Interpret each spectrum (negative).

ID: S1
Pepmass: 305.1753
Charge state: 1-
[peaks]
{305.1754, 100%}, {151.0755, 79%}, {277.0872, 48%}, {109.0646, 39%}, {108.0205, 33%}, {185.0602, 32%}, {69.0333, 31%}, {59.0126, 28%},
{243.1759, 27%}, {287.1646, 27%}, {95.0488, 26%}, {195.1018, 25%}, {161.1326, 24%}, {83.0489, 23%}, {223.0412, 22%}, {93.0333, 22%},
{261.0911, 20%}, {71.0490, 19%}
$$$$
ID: Ion formula probably C18H25O4-. tR 84 s. CE 35.

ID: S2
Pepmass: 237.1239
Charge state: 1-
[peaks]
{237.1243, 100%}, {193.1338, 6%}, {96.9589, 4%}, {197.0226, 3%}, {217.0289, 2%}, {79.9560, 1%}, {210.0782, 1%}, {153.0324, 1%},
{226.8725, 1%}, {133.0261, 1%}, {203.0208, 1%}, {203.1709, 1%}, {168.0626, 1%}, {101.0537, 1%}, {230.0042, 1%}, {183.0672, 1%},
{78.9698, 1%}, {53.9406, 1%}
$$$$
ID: Ion formula probably C12H17N2O3-. tR 84 s. CE 35.

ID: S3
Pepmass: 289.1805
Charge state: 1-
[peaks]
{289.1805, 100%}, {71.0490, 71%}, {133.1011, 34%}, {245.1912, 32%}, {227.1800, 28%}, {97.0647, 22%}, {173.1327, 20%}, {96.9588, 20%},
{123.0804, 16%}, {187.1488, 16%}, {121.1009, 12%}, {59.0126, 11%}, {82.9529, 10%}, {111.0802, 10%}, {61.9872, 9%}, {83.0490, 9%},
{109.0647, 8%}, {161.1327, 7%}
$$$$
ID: Composition C18H25O3-; not identified further. tR 85 s. CE 35.

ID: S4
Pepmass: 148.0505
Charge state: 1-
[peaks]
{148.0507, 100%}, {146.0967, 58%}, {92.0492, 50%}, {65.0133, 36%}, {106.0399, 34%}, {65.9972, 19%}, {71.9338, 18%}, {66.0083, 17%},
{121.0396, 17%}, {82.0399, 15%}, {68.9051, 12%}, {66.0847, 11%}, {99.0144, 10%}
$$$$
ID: Ion formula probably C7H6N3O-. The call may need more than this one scan. tR 87 s. CE 35.

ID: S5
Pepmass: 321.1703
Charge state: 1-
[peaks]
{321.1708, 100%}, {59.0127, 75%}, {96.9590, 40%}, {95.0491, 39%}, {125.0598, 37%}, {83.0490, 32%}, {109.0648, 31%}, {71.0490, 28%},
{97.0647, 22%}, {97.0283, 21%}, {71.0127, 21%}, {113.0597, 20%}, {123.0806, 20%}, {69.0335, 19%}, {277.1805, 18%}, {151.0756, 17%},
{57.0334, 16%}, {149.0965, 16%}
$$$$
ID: Ion formula probably C18H25O5-. tR 90 s. CE 35.

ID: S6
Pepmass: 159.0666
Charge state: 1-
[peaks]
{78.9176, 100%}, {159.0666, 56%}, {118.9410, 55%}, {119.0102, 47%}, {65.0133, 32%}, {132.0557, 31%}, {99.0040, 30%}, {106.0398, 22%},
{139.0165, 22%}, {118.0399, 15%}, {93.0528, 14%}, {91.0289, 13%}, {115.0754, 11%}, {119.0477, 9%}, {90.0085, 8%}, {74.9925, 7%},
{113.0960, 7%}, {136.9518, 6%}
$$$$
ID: Ion formula probably C8H7N4-. A better scan would help confirm this. Some main peaks are unassigned, so the spectrum may be mixed. tR 92 s. CE 35.

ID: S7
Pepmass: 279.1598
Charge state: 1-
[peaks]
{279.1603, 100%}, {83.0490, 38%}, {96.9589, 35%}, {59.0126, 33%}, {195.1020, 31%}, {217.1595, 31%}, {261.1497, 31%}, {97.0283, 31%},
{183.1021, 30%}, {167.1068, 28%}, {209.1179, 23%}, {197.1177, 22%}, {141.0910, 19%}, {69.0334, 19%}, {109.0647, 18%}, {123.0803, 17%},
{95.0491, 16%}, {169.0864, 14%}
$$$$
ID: Composition C16H23O4-; not identified further. tR 93 s. CE 35.

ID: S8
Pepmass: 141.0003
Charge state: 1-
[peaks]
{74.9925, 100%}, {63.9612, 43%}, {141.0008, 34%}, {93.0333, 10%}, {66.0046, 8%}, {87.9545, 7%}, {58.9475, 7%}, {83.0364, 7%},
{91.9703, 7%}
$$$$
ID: Ion formula probably C6H5O2S-. A better scan would help confirm this. tR 93 s. CE 35.

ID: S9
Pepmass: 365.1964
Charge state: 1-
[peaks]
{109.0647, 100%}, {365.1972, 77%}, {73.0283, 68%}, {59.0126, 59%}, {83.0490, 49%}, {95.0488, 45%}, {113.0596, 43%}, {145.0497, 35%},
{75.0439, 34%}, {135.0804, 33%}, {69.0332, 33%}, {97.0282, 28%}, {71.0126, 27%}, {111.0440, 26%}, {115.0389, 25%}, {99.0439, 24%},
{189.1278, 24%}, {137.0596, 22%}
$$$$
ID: Composition C20H29O6-; not identified further. A better scan would help confirm this. tR 96 s. CE 35.

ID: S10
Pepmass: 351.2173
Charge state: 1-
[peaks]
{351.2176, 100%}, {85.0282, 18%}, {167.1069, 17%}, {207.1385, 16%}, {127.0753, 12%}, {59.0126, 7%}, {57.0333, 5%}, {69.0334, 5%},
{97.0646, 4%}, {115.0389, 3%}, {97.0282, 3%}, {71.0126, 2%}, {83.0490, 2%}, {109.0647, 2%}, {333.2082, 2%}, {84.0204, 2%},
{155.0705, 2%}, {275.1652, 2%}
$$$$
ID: Likely formula C20H32O5 ([M-H]-, ion C20H31O5-). tR 100 s. CE 35.

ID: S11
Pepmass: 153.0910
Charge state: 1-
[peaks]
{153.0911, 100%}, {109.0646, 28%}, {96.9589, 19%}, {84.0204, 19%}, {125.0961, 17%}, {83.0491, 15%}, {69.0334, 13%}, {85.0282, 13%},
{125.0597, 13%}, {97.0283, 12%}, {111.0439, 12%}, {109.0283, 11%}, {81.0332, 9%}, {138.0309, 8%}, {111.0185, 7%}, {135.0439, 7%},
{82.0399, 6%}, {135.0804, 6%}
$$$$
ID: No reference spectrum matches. Formula: undetermined. Precursor loses CO to 125.0961, C2H4 to 125.0597, C4H8 to 97.0283, C5H8 to 85.0282. tR 101 s. CE 35.

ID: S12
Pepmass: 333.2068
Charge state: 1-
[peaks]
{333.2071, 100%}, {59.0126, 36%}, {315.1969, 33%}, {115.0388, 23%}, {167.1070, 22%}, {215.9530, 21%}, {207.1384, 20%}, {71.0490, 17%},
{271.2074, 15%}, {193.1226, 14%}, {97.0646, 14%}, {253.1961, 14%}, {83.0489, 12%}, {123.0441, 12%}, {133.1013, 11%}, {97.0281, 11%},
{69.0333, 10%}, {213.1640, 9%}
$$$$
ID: Likely formula C20H30O4 ([M-H]-, ion C20H29O4-). tR 101 s. CE 35.

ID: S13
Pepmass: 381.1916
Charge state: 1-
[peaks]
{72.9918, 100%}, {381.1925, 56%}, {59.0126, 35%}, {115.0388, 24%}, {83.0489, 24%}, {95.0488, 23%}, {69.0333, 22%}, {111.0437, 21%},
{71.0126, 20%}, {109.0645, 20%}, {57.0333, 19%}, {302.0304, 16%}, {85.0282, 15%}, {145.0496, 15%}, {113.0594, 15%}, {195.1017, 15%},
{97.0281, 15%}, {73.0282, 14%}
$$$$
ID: Ion formula probably C20H29O7-. A better scan would help confirm this. tR 102 s. CE 35.

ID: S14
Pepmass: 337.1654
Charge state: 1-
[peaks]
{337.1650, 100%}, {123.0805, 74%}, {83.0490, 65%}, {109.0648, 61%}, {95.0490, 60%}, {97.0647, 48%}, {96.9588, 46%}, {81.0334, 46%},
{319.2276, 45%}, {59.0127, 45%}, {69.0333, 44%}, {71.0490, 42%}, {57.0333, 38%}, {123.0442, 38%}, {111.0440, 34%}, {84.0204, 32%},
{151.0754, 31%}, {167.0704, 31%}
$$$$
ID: Likely formula C18H26O6 ([M-H]-, ion C18H25O6-). tR 102 s. CE 35.

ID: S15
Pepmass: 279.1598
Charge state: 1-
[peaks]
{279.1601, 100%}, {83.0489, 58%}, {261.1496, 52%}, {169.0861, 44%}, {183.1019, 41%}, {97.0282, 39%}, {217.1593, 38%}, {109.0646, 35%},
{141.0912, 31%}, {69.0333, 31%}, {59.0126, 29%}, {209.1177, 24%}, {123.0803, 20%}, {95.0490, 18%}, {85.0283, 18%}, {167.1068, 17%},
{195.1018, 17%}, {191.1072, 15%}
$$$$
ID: Composition C16H23O4-; not identified further. A better scan would help confirm this. tR 105 s. CE 35.

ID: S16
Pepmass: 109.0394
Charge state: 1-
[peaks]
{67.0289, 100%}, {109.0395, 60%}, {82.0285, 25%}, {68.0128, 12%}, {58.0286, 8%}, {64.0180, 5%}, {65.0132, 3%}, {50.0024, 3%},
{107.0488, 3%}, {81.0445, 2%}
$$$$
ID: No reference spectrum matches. Formula: undetermined. Precursor loses HCN to 82.0285, C2H2O to 67.0289. tR 106 s. CE 35.

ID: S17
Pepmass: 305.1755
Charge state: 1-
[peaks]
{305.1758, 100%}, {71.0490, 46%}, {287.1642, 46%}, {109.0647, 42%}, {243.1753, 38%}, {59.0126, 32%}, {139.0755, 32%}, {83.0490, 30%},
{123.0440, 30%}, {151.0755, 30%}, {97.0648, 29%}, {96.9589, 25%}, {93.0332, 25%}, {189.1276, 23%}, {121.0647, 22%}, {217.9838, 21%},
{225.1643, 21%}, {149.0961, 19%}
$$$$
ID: Composition C18H25O4-; not identified further. tR 106 s. CE 35.

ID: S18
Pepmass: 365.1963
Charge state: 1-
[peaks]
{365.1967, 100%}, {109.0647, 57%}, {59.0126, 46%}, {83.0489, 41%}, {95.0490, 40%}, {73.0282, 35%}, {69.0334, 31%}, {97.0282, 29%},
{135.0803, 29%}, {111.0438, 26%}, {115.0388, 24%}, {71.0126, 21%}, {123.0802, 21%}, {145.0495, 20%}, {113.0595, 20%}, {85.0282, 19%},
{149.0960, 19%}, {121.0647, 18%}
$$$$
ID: Composition C20H29O6-; not identified further. A better scan would help confirm this. tR 107 s. CE 35.

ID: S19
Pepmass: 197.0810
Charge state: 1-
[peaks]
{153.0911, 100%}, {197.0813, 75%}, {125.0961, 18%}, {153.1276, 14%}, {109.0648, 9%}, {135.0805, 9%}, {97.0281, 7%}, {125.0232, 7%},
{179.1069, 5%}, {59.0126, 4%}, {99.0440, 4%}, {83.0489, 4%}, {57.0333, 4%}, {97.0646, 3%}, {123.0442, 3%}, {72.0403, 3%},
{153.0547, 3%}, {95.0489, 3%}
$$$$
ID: Ion formula probably C10H13O4-. The call may need more than this one scan. tR 109 s. CE 35.

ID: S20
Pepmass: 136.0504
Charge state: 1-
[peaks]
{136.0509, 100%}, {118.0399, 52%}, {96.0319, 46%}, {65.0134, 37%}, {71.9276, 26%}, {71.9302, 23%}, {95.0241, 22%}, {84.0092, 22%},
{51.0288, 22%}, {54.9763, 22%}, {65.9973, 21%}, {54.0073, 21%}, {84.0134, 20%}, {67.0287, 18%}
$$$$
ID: Ion formula probably C6H6N3O-. A better scan would help confirm this. tR 109 s. CE 35.

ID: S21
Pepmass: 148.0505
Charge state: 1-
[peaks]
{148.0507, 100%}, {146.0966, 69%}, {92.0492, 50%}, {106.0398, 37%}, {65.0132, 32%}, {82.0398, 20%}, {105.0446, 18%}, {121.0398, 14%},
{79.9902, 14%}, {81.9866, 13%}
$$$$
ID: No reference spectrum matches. Formula: undetermined. Precursor loses HCN to 121.0398, C2H2O to 106.0398, HNCO to 105.0446. tR 109 s. CE 35.

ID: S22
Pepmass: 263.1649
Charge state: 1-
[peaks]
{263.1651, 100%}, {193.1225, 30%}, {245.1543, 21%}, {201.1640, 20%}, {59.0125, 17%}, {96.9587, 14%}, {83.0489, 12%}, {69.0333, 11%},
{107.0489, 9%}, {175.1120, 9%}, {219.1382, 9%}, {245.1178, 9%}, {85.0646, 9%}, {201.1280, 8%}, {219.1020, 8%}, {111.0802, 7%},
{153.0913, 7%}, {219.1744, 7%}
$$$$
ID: Composition C16H23O3-; not identified further. A better scan would help confirm this. tR 110 s. CE 35.

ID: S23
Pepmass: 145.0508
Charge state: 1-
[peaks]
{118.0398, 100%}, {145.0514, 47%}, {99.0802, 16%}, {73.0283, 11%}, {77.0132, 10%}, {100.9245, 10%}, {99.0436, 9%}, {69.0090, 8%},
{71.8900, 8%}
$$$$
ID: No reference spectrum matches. Formula: undetermined. Precursor loses HCN to 118.0398. By mass alone: 69.0090 C2HN2O-. tR 112 s. CE 35.

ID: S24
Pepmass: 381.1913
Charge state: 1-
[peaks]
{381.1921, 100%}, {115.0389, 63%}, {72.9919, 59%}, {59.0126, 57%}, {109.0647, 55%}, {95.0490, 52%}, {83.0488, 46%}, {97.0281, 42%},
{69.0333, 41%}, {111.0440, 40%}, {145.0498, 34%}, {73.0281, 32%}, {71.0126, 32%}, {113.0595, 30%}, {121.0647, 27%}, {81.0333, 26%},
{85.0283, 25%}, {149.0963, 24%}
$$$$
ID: Ion formula probably C20H29O7-. A better scan would help confirm this. tR 113 s. CE 35.

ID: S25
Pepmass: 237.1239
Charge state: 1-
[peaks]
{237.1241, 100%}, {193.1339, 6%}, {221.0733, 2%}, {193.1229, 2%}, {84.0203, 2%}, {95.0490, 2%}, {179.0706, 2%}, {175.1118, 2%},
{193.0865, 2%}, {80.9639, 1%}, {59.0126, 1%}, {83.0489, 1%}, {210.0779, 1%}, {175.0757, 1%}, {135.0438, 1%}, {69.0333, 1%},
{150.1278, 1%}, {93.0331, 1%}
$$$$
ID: Composition C12H17N2O3-; not identified further. A better scan would help confirm this. tR 113 s. CE 35.

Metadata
Instrument: Q Exactive
Setting: Puget Sound seawater, 8 m depth, summer
Dose: 90 nM
Material: marine particulate matter on filter
Treatment: 13C7,15N-labelled homarine
Time: 96 hours
Latitude and longitude as deposited: 48.15 N, 123.01 W
Method: HILIC negative mode DDA
Project: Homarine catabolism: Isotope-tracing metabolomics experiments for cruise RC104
